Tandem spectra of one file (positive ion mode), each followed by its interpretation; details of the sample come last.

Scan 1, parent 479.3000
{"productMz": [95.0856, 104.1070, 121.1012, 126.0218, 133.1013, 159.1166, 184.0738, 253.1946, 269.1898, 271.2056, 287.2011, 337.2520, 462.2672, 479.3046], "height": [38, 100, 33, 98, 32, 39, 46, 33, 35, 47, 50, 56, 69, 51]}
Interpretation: Low-mass fragments fit 159.1166 C12H15+, 133.1013 C10H13+, 104.1070 C5H14NO+, 95.0856 C7H11+. Retention 3.6 min.

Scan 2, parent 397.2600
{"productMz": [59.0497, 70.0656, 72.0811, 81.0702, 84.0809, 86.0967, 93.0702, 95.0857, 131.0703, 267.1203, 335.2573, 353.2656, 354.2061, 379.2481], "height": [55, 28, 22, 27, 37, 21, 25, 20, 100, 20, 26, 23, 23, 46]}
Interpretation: Precursor loses H2O to 379.2481. Ranked ion formulas (unconfirmed): C23H33N4O2+ (score 0.60, explains 91%). The first would be C23H32N4O2 as [M+H]+. If C23H33N4O2+: main product ions: 379.2481 C23H31N4O+, 95.0857 C7H11+, 93.0702 C7H9+, 86.0967 C5H12N+, 84.0809 C5H10N+, 81.0702 C6H9+, 72.0811 C4H10N+, 70.0656 C4H8N+, 59.0497 C3H7O+. Retention 3.5 min.

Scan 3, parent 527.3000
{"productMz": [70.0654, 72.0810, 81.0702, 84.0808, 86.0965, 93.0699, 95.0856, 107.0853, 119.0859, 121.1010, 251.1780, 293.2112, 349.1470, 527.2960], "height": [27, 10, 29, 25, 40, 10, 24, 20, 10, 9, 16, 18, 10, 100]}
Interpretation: Low-mass fragments fit 119.0859 C9H11+, 107.0853 C8H11+, 95.0856 C7H11+, 93.0699 C7H9+, 86.0965 C5H12N+, 84.0808 C5H10N+, 81.0702 C6H9+, 72.0810 C4H10N+, 70.0654 C4H8N+. Retention 3.5 min.

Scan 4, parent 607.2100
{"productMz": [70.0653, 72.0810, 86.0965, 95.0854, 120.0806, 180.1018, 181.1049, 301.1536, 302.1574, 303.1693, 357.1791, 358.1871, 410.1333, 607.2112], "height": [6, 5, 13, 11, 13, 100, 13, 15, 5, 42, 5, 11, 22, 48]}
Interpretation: Low-mass fragments fit 120.0806 C8H10N+, 95.0854 C7H11+, 86.0965 C5H12N+, 72.0810 C4H10N+, 70.0653 C4H8N+. Ranked ion formulas (unconfirmed): C23H35N4O15+ (score 0.09, explains 100%). Retention 3.6 min.

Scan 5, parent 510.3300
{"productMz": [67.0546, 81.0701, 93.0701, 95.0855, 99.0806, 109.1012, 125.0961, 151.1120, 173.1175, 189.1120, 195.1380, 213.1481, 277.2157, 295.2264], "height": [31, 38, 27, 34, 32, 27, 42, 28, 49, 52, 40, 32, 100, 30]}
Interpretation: Ion C24H48NO10+, likely [M+NH4]+ of C24H44O10; structure open. Retention 3.5 min.
Peaks: 67.0546 C5H7+; 81.0701 C6H9+; 93.0701 C7H9+; 95.0855 C7H11+; 99.0806 C6H11O+; 109.1012 C8H13+; 125.0961 C8H13O+; 151.1120 C10H15O+; 173.1175 C9H17O3+; 189.1120 C9H17O4+; 195.1380 C12H19O2+; 213.1481 C12H21O3+; 277.2157 C18H29O2+

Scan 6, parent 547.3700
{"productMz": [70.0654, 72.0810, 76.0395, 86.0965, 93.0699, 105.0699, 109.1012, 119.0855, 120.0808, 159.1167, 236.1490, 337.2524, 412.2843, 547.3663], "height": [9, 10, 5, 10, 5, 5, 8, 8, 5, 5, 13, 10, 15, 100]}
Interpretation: Low-mass fragments fit 159.1167 C12H15+, 120.0808 C8H10N+, 119.0855 C9H11+, 109.1012 C8H13+, 105.0699 C8H9+, 93.0699 C7H9+, 86.0965 C5H12N+, 76.0395 C2H6NO2+, 72.0810 C4H10N+, 70.0654 C4H8N+. Retention 3.5 min.

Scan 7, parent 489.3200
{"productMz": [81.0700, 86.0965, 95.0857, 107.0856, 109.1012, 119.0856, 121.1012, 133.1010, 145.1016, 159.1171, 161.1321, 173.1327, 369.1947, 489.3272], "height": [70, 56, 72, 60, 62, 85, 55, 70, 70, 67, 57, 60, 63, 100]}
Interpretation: Low-mass fragments fit 173.1327 C13H17+, 159.1171 C12H15+, 145.1016 C11H13+, 133.1010 C10H13+, 119.0856 C9H11+, 109.1012 C8H13+, 107.0856 C8H11+, 95.0857 C7H11+, 86.0965 C5H12N+, 81.0700 C6H9+. Retention 3.6 min.

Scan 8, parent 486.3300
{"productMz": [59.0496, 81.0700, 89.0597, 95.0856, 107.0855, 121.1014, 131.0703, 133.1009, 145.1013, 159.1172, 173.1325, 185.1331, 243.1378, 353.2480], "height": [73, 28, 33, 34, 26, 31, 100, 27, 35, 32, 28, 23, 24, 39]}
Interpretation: Low-mass fragments fit 173.1325 C13H17+, 159.1172 C12H15+, 145.1013 C11H13+, 133.1009 C10H13+, 107.0855 C8H11+, 95.0856 C7H11+, 89.0597 C4H9O2+, 81.0700 C6H9+, 59.0496 C3H7O+. Retention 3.6 min.

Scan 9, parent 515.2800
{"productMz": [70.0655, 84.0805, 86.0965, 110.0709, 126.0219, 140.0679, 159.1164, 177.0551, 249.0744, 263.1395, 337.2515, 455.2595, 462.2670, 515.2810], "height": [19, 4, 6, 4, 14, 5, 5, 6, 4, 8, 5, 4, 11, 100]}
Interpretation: Precursor loses C2H4O2 to 455.2595. Low-mass fragments fit 86.0965 C5H12N+, 84.0805 C5H10N+, 70.0655 C4H8N+. Retention 3.5 min.

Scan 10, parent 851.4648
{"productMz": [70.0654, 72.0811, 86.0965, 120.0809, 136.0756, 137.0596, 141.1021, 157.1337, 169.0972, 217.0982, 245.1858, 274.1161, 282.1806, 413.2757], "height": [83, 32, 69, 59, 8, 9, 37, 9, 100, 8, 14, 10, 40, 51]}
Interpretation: Ion C43H63N8O10+, likely [M+H]+ of C43H62N8O10; structure open. Retention 3.5 min.
Peaks: 70.0654 C4H8N+; 72.0811 C4H10N+; 86.0965 C5H12N+; 120.0809 C8H10N+; 136.0756 C8H10NO+; 137.0596 C8H9O2+; 141.1021 C7H13N2O+; 157.1337 C8H17N2O+; 169.0972 C8H13N2O2+; 217.0982 C12H13N2O2+; 245.1858 C12H25N2O3+; 282.1806 C14H24N3O3+
Structure candidates for C43H62N8O10 [M+H]+, most likely first: CC(C)CC(NC(=O)C(CC(C)C)NC(=O)C(C)NC(=O)C1CCCN1C(=O)C(Cc1ccccc1)NC(=O)CNC(=O)C(CO)NC(=O)C(N)Cc1ccccc1)C(=O)O (in silico): 0.10; not listed: 0.90

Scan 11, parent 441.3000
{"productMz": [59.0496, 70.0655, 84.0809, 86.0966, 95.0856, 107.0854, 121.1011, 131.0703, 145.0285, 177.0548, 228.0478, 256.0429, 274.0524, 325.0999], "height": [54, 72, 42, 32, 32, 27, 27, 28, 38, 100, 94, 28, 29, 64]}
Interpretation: Low-mass fragments fit 107.0854 C8H11+, 95.0856 C7H11+, 86.0966 C5H12N+, 84.0809 C5H10N+, 70.0655 C4H8N+, 59.0496 C3H7O+. Retention 3.5 min.

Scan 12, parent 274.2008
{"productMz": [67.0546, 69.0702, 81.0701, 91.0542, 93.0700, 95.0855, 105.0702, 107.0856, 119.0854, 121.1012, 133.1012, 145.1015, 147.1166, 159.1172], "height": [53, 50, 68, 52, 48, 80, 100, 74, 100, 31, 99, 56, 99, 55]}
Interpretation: Ion C14H28NO4+, likely [M+H]+ of C14H27NO4; structure open. Retention 3.6 min.
Peaks: 67.0546 C5H7+; 69.0702 C5H9+; 81.0701 C6H9+ (loss of C8H19NO4); 91.0542 C7H7+ (loss of C7H21NO4); 93.0700 C7H9+ (loss of C7H19NO4); 95.0855 C7H11+ (loss of C7H17NO4); 105.0702 C8H9+ (loss of C6H19NO4); 107.0856 C8H11+ (loss of C6H17NO4); 119.0854 C9H11+ (loss of C5H17NO4); 133.1012 C10H13+ (loss of C4H15NO4); 145.1015 C11H13+ (loss of C3H15NO4); 147.1166 C11H15+ (loss of C3H13NO4); 159.1172 C12H15+ (loss of C2H13NO4)

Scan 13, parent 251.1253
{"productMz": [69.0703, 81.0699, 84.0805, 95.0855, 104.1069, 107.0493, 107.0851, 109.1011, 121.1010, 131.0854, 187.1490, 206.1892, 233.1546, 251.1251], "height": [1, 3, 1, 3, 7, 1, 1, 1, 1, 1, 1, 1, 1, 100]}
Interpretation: Low-mass fragments fit 109.1011 C8H13+, 104.1069 C5H14NO+, 95.0855 C7H11+, 84.0805 C5H10N+, 81.0699 C6H9+, 69.0703 C5H9+. Retention 3.5 min.

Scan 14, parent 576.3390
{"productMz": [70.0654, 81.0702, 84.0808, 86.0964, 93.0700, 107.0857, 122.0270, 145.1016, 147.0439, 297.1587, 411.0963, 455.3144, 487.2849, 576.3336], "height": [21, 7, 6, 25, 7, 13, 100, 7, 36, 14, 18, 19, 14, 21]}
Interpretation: Best ion formula, uncertain: C29H46N5O7+. The call may need more than this one scan. Retention 3.6 min.

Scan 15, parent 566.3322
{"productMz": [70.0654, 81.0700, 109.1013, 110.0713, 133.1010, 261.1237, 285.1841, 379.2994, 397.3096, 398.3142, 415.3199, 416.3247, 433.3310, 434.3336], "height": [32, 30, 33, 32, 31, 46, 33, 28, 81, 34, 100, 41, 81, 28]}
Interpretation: Best ion formula, uncertain: C27H52NO9S+. Likely class: Steroids and steroid derivatives. Retention 3.6 min.
Peaks: 81.0700 C6H9+; 109.1013 C8H13+; 133.1010 C10H13+; 285.1841 C19H25O2+

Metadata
Organism or sample type: Mus musculus
Acquired on: Q Exactive
Preparation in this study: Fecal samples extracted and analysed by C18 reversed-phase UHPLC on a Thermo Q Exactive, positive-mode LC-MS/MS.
Sample metadata: medium: regular chow diet; method: C18 RP UHPLC, Q Exactive, positive mode; latitude and longitude as deposited: 42.06 N, 87.67 W; treatment: control (no sleep disruption); time: day 2 of sleep disruption; material: feces; strain: C57BL/6N
Project: ONR MouseStudy
Repository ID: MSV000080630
